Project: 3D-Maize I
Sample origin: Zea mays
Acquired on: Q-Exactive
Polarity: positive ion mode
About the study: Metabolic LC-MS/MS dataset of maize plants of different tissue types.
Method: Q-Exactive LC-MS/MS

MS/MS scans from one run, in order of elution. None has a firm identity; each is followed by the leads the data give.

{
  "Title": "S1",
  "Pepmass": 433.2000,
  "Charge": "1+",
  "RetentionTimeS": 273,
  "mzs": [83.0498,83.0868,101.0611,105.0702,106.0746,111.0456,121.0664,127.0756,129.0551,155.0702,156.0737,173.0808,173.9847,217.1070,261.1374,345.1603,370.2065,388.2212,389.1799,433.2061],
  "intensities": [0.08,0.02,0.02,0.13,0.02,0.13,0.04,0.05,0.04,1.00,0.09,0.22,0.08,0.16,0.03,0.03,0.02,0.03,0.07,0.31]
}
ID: By mass alone: 105.0702 C8H9+, 83.0498 C5H7O+.

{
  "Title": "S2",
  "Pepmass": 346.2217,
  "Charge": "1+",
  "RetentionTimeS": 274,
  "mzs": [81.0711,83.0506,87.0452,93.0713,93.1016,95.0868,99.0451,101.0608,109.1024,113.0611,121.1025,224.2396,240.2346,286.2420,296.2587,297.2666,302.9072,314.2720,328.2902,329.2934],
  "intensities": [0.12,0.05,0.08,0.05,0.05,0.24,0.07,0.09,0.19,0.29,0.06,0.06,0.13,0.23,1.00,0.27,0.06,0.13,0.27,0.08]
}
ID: Best ion formula, uncertain: C17H32NO6+. A better scan would help confirm this. Much of the strong signal is not assigned to this ion.

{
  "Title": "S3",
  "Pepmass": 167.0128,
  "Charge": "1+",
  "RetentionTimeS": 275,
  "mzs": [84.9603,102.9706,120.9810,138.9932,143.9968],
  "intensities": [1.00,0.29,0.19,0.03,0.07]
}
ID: Reads as inorganic or metal-containing ion. (p = 0.80)

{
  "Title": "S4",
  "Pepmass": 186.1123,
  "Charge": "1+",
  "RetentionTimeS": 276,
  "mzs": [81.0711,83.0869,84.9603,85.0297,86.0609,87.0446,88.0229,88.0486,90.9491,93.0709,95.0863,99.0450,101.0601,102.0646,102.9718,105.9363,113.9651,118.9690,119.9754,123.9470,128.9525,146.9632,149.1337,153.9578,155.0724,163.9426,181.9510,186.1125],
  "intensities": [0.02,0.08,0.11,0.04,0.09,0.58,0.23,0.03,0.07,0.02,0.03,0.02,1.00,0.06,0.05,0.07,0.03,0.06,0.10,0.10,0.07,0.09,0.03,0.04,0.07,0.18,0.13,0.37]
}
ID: Best ion formula, uncertain: C9H16NO3+. (p = 0.78).
Fragment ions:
86.0609 = C4H8NO+
87.0446 = C4H7O2+
101.0601 = C5H9O2+
186.1125 = precursor

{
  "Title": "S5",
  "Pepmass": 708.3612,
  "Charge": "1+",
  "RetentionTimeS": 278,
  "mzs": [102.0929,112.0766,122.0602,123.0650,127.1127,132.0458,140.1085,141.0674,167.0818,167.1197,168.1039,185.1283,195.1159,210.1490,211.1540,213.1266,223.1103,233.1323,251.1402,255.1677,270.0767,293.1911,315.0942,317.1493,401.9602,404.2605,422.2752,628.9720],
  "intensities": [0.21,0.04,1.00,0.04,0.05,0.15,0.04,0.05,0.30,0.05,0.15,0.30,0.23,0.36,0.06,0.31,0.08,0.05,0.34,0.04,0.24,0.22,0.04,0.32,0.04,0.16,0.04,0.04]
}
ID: Best ion formula, uncertain: C37H50N5O9+. (p = 0.52).
Fragment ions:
122.0602 = C7H8NO+
127.1127 = C8H15O+
167.0818 = C8H11N2O2+
185.1283 = C9H17N2O2+
210.1490 = C12H20NO2+
213.1266 = C13H15N3+•
233.1323 = C18H17+
251.1402 = C13H19N2O3+
270.0767 = C15H12NO4+
293.1911 = C21H25O+
404.2605 = C27H34NO2+
422.2752 = C20H40NO8+

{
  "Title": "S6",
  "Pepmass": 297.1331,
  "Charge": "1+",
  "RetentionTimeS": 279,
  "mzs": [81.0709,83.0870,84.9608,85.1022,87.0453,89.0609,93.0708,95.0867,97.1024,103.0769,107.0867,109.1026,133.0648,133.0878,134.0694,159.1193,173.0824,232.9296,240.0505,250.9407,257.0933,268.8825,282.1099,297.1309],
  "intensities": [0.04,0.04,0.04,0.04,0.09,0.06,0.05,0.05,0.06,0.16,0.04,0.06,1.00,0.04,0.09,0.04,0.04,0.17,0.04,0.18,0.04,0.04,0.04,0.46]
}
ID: C15H21O6+; most likely C15H20O6 as [M+H]+. No structure assigned. A better scan would help confirm this. (p = 0.88).
Fragment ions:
81.0709 = C6H9+
85.1022 = C6H13+
89.0609 = C4H9O2+
93.0708 = C7H9+
95.0867 = C7H11+
97.1024 = C7H13+
133.0648 = C9H9O+
297.1309 = precursor

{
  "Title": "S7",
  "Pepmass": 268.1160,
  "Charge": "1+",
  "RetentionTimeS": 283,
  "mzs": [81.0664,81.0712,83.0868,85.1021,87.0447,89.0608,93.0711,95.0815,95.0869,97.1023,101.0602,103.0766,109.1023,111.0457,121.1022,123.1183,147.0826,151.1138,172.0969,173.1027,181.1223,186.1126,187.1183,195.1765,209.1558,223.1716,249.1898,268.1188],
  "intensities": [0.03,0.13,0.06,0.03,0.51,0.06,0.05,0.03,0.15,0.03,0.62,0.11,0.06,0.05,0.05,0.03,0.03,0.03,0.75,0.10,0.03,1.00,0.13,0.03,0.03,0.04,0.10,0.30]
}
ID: Best ion formula, uncertain: C11H19NNaO5+. Another ion of the same compound would help confirm this. (p = 0.77).
Fragment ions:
83.0868 = C6H11+
87.0447 = C4H7O2+
89.0608 = C4H9O2+
93.0711 = C7H9+
101.0602 = C5H9O2+
103.0766 = C5H11O2+
109.1023 = C8H13+
121.1022 = C9H13+
172.0969 = C8H14NO3+
186.1126 = C9H16NO3+
268.1188 = precursor

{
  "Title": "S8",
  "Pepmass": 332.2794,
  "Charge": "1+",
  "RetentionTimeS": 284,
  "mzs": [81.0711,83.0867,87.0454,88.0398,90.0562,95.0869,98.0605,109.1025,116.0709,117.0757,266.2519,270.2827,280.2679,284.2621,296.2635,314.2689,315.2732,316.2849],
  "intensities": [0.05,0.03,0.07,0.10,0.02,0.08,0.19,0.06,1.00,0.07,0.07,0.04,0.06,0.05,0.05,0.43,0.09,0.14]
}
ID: Best ion formula, uncertain: C18H38NO4+. The call may need more than this one scan. (p = 0.56).
Fragment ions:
81.0711 = C6H9+
314.2689 = C18H36NO3+

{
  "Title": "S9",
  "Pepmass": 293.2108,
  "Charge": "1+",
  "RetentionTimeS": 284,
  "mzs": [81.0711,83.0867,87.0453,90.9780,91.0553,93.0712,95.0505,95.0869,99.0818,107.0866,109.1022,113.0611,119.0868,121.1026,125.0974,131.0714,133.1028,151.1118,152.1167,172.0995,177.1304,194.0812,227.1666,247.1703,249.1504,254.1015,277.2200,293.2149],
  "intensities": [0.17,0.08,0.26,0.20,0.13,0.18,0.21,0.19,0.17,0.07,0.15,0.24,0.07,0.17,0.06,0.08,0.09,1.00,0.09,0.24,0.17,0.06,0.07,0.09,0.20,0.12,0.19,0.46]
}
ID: Ion formula C18H29O3+; adduct and structure open.

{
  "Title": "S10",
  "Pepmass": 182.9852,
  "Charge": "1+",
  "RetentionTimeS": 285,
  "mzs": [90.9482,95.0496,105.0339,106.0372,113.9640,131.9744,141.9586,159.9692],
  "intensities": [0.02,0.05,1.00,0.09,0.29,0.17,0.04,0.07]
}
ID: Reads as inorganic or metal-containing ion. (p = 0.80)

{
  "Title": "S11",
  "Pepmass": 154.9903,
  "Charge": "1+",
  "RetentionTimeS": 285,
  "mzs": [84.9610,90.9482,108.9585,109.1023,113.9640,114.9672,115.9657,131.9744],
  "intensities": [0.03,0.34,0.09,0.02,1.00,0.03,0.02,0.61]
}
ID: Reads as inorganic or metal-containing ion. (p = 0.80)

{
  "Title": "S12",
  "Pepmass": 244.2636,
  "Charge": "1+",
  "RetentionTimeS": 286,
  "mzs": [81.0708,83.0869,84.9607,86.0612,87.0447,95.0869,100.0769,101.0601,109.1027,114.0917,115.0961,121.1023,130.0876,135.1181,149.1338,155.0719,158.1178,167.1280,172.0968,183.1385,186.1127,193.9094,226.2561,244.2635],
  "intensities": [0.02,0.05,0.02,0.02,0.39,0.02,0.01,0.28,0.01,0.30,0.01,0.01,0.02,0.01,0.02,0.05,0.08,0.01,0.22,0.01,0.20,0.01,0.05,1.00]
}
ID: No annotation.

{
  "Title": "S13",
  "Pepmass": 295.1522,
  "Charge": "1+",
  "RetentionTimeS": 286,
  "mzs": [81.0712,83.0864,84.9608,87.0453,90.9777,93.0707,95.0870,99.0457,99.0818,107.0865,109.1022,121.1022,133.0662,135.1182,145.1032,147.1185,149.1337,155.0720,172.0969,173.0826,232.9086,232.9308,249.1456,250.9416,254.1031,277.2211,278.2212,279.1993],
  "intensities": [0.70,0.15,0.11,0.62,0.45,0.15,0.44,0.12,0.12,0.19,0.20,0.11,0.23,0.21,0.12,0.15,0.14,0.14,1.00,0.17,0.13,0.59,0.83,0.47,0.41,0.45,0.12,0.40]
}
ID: By mass alone: 173.0826 C9H9N4+, 121.1022 C9H13+, 107.0865 C8H11+, 93.0707 C7H9+, 83.0864 C6H11+.

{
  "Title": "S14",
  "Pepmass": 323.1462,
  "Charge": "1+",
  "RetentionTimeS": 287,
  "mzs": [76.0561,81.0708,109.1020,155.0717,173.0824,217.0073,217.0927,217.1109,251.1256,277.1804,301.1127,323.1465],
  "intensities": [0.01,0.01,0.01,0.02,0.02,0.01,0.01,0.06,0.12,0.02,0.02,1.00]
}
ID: Best ion formula, uncertain: C15H24NaO6+. (p = 0.68).
Ranked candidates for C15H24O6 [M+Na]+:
2-[2-(2-prop-2-enoyloxypropoxy)propoxy]propyl prop-2-enoate, C=CC(=O)OCC(C)OCC(C)OCC(C)OC(=O)C=C 20%
none of these 80%
Fragment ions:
81.0708 = C6H9+
109.1020 = C8H13+
155.0717 = C8H11O3+
251.1256 = C12H20NaO4+
323.1465 = precursor

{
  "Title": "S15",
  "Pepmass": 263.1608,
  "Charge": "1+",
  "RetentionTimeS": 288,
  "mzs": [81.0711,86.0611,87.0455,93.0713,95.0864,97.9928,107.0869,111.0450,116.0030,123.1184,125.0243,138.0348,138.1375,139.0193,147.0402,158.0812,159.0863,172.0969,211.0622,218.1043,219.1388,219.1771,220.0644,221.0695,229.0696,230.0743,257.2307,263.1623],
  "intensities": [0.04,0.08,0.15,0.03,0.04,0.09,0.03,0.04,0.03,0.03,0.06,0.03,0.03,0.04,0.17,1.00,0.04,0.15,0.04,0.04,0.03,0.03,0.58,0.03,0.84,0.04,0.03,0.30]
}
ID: Best ion formula, uncertain: C11H23N2O5+. A better scan would help confirm this.

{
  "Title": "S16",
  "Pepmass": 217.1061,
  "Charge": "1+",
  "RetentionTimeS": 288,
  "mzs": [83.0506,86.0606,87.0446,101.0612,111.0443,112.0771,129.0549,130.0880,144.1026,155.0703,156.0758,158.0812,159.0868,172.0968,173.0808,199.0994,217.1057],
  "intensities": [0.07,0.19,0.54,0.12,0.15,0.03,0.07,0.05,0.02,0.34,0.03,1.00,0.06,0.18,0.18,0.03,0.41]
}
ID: Best ion formula, uncertain: C10H17O5+. Possibly formed in the source.

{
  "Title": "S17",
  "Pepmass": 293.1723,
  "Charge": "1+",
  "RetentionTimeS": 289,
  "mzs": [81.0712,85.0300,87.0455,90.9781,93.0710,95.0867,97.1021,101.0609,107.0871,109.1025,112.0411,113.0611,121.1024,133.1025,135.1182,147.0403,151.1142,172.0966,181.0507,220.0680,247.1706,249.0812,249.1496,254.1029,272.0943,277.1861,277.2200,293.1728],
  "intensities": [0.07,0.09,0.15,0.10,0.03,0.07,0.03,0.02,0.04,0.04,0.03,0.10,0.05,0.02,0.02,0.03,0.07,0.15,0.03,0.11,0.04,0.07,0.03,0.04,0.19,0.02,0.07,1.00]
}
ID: By mass alone: 97.1021 C7H13+.

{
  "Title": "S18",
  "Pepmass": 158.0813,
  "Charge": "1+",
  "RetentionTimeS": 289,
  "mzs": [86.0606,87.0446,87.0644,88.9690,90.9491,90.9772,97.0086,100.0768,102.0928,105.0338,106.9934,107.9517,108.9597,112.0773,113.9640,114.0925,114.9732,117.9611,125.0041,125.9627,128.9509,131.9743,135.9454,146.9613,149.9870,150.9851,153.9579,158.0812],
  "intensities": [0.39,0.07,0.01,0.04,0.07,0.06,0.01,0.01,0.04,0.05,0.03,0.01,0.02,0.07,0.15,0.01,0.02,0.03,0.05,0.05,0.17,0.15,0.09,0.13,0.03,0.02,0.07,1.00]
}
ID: Reads as inorganic or metal-containing ion. A better scan would help confirm this. (p = 0.78)

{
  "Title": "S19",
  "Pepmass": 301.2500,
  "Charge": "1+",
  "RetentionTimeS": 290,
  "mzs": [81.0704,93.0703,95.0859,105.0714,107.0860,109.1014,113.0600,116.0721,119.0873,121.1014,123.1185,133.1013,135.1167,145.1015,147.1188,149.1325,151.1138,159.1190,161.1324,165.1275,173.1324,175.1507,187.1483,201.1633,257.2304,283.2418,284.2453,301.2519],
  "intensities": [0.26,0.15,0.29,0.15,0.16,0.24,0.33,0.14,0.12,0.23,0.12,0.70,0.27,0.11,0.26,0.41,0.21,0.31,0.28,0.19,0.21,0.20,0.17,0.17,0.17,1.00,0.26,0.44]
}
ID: By mass alone: 149.1325 C11H17+, 135.1167 C10H15+, 121.1014 C9H13+, 113.0600 C6H9O2+, 109.1014 C8H13+, 107.0860 C8H11+, 95.0859 C7H11+, 93.0703 C7H9+, 81.0704 C6H9+.
